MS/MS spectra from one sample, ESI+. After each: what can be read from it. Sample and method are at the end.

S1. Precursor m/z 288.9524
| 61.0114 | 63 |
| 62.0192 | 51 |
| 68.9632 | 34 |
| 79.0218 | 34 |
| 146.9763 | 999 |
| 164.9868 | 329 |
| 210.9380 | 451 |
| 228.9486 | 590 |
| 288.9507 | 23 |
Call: Reads as inorganic or metal-containing ion. Estimated probability 0.80. Observed at 22 s.

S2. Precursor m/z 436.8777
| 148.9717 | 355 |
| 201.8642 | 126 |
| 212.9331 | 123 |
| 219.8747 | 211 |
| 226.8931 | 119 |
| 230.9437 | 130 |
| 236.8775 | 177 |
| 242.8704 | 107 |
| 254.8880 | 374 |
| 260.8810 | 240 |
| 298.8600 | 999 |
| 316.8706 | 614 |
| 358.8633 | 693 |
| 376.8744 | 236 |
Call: Reads as inorganic or metal-containing ion. Estimated probability 0.80. Observed at 22 s.

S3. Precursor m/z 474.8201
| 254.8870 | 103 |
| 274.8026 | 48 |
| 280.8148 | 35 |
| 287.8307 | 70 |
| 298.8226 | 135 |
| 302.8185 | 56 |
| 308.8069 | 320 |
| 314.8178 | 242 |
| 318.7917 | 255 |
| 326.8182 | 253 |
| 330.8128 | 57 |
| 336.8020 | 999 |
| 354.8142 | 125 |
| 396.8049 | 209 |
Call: Reads as inorganic or metal-containing ion. Estimated probability 0.80. Observed at 21 s.

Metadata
Instrument: LTQ Orbitrap
Preparation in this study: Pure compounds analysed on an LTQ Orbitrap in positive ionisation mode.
Study design: A library of pure natural compounds isolated from plants by a company, run as standards for MS/MS spectral reference. No biological comparison is designed.
Run details: material: pure plant-derived natural compound; method: LTQ Orbitrap, positive mode; run type: standard
Study: MSMS-Chooser-[PF021361-STds]
Keywords: Natural Products, Plant isolated compounds, Pure compounds
MassIVE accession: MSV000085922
